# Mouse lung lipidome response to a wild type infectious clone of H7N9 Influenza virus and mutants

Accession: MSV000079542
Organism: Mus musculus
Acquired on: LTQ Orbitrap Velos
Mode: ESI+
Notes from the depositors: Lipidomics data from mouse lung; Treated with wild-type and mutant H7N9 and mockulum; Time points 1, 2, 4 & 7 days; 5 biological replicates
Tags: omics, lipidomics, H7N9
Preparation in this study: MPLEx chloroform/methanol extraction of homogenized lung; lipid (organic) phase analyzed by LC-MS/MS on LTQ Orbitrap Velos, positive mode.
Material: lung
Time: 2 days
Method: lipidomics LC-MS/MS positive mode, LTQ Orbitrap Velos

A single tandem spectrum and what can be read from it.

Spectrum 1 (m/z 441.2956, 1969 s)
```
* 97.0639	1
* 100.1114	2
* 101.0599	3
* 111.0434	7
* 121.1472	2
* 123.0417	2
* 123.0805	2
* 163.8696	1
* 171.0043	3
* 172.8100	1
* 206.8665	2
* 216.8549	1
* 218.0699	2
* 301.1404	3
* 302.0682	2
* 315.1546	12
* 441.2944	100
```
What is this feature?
Low-mass fragments fit 123.0805 C8H11O+, 111.0434 C6H7O2+, 101.0599 C5H9O2+, 100.1114 C6H14N+.
